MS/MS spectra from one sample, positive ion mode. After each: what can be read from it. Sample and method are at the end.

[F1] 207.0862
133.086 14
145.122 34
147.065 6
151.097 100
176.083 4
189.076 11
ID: C8H15O6+; most likely C8H14O6 as [M+H]+. No structure assigned. Confidence 0.86. Observed at 66.0 min. CE 35.
Annotated peaks: m/z 189.076 C8H13O5+ (loss of H2O); m/z 151.097 C6H15O4+ (loss of C2O2); m/z 147.065 C6H11O4+ (loss of C2H4O2); m/z 133.086 C6H13O3+ (loss of C2H2O3)

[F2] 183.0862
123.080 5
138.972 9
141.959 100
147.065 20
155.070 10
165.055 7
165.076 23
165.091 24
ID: Composition C6H15O6+; not identified further. Some main peaks are unassigned, so the spectrum may be mixed. Observed at 61.2 min. CE 35.

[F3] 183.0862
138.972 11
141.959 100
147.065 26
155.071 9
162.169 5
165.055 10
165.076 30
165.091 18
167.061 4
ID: Composition C6H15O6+; not identified further. Some main peaks are unassigned, so the spectrum may be mixed. Observed at 62.9 min. CE 35.

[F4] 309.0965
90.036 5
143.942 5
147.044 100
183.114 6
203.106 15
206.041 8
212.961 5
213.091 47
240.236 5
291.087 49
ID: Best ion formula, uncertain: C15H17O7+. Confidence 0.85. Observed at 58.6 min. CE 35.
Annotated peaks: m/z 291.087 C15H15O6+ (loss of H2O); m/z 213.091 C14H13O2+ (loss of CH4O5); m/z 203.106 C13H15O2+; m/z 147.044 C9H7O2+

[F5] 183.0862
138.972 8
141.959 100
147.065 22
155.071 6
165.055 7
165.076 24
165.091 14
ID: Composition C6H15O6+; not identified further. Some main peaks are unassigned, so the spectrum may be mixed. Observed at 57.8 min. CE 35.

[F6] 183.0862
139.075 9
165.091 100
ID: Best ion formula, uncertain: C6H15O6+. Some main peaks are unassigned, so the spectrum may be mixed. Observed at 58.7 min. CE 35.

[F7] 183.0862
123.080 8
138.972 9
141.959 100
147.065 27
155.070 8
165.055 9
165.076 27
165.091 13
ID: Composition C6H15O6+; not identified further. Some main peaks are unassigned, so the spectrum may be mixed. Observed at 64.5 min. CE 35.

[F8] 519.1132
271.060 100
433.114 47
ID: [M+H]+ of C24H22O13; a weak lead is O=C(O)CC(=O)OCC1OC(Oc2cc(O)c3c(=O)cc(-c4ccc(O)cc4)oc3c2)C(O)C(O)C1O or something close to it. Confidence 0.57. Observed at 60.5 min. CE 35.
Annotated peaks: m/z 433.114 C21H21O10+ (loss of C3H2O3); m/z 271.060 C15H11O5+

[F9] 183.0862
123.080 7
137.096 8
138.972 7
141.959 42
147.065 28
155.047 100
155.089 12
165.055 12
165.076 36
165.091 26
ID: Best ion formula, uncertain: C6H15O6+. The call may need more than this one scan. Some main peaks are unassigned, so the spectrum may be mixed. Observed at 55.8 min. CE 35.

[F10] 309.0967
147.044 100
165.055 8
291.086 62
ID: Mass differences fit H2O to 291.086, C6H10O5 to 147.044. Observed at 55.2 min. CE 35.

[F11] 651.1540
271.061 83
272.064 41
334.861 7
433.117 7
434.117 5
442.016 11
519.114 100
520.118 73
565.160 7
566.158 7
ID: Best ion formula, uncertain: C29H31O17+. The call may need more than this one scan. Confidence 0.57. Observed at 65.0 min. CE 35.
Annotated peaks: m/z 519.114 C24H23O13+; m/z 271.061 C15H11O5+

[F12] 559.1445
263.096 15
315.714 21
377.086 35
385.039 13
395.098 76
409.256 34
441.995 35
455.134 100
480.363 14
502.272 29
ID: Best ion formula, uncertain: C27H27O13+. Some main peaks are unassigned, so the spectrum may be mixed. Observed at 57.0 min. CE 35.

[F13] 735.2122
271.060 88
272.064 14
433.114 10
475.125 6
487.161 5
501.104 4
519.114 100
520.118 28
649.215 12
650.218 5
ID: Mass differences fit C3H2O3 to 649.215. Candidate ion formulas, none certain: C28H40N4O17P+ 0.09. Observed at 58.8 min. CE 35.

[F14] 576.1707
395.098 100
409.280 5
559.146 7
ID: Candidate ion formulas, none certain: C27H30NO13+ 0.56. The first would be C27H26O13 as [M+NH4]+. Under C27H30NO13+: main product ions: 559.146 C27H27O13+, 395.098 C18H19O10+. Observed at 57.8 min. CE 35.

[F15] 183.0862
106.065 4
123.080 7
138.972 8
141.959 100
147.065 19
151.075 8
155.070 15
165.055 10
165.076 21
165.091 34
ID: Composition C6H15O6+; not identified further. Some main peaks are unassigned, so the spectrum may be mixed. Observed at 60.3 min. CE 35.

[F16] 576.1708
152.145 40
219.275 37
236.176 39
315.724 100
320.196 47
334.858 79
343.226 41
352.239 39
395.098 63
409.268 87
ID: Best ion formula, uncertain: C27H30NO13+. Another ion of the same compound would help confirm this. Some main peaks are unassigned, so the spectrum may be mixed. Observed at 57.1 min. CE 35.

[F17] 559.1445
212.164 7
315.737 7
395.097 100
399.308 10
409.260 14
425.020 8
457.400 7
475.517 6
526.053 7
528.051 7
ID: Best ion formula, uncertain: C27H27O13+. Confidence 0.68. Observed at 58.9 min. CE 35.
Annotated peaks: m/z 395.097 C18H19O10+

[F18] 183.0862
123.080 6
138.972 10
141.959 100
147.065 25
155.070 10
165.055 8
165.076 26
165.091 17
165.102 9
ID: Composition C6H15O6+; not identified further. Some main peaks are unassigned, so the spectrum may be mixed. Observed at 62.2 min. CE 35.

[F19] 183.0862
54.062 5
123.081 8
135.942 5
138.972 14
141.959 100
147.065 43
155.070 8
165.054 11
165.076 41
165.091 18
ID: Composition C6H15O6+; not identified further. Some main peaks are unassigned, so the spectrum may be mixed. Observed at 65.4 min. CE 35.

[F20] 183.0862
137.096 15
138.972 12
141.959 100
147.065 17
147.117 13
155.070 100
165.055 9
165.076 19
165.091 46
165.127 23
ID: Composition C6H15O6+; not identified further. Some main peaks are unassigned, so the spectrum may be mixed. Observed at 59.5 min. CE 35.

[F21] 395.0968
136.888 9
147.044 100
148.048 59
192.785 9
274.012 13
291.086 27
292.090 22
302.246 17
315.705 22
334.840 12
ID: C18H19O10+; most likely C18H20O11 as [M+H-H2O]+. No structure assigned. This scan alone may not settle the call. Confidence 0.83. Observed at 56.4 min. CE 35.
Chance of each structure for C18H20O11 [M+H-H2O]+: 0.13 O=C(O)CC(=O)OCC1OC(O)C(OC(=O)C=Cc2ccc(O)cc2)C(O)C1O (in silico); 0.87 not listed
Annotated peaks: m/z 291.086 C15H15O6+; m/z 147.044 C9H7O2+

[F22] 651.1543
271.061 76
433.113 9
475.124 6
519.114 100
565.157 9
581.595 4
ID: C29H31O17+; most likely C29H30O17 as [M+H]+. No structure assigned. Confidence 0.74. Observed at 60.7 min. CE 35.
Annotated peaks: m/z 565.157 C26H29O14+ (loss of C3H2O3); m/z 519.114 C24H23O13+; m/z 475.124 C23H23O11+; m/z 433.113 C21H21O10+; m/z 271.061 C15H11O5+

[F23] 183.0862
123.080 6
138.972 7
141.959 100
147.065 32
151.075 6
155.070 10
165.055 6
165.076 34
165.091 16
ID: Composition C6H15O6+; not identified further. Some main peaks are unassigned, so the spectrum may be mixed. Observed at 63.6 min. CE 35.

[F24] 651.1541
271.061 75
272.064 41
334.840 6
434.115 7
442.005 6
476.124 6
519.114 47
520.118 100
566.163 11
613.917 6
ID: Best ion formula, uncertain: C29H31O17+. The call may need more than this one scan. Observed at 64.1 min. CE 35.

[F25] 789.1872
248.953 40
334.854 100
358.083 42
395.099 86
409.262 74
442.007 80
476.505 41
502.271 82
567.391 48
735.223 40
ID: Best ion formula, uncertain: C36H37O20+. This scan alone may not settle the call. Some main peaks are unassigned, so the spectrum may be mixed. Observed at 57.2 min. CE 35.

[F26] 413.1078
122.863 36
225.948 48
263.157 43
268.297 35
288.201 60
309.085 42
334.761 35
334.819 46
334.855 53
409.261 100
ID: Best ion formula, uncertain: C18H21O11+. Another ion of the same compound would help confirm this. Some main peaks are unassigned, so the spectrum may be mixed. Observed at 57.4 min. CE 35.

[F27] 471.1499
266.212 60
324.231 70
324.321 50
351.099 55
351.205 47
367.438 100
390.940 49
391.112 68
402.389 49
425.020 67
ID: Composition C21H27O12+; not identified further. Another ion of the same compound would help confirm this. Some main peaks are unassigned, so the spectrum may be mixed. Observed at 56.6 min. CE 35.

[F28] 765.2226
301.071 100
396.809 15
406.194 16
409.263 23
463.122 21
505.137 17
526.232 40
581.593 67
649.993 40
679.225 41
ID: Best ion formula, uncertain: C35H41O19+. Observed at 59.9 min. CE 35.

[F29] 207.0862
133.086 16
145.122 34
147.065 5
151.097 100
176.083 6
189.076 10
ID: C8H15O6+; most likely C8H14O6 as [M+H]+. No structure assigned. Confidence 0.86. Observed at 62.0 min. CE 35.
Annotated peaks: m/z 189.076 C8H13O5+ (loss of H2O); m/z 151.097 C6H15O4+ (loss of C2O2); m/z 147.065 C6H11O4+ (loss of C2H4O2); m/z 133.086 C6H13O3+ (loss of C2H2O3)

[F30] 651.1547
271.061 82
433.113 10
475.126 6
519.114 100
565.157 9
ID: C29H31O17+; most likely C29H30O17 as [M+H]+. No structure assigned. Confidence 0.74. Observed at 58.1 min. CE 35.
Annotated peaks: m/z 565.157 C26H29O14+ (loss of C3H2O3); m/z 519.114 C24H23O13+; m/z 433.113 C21H21O10+; m/z 271.061 C15H11O5+

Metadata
Listed for the study as a whole: Petroselinum crispum, blank sample
Acquired on: LTQ-FT (Thermo Fisher Scientific)
Sample metadata: cultivar: Paramount; organism: Petroselinum crispum; treatment: greenhouse grown
Data set: LC-MS analysis of parsley
Repository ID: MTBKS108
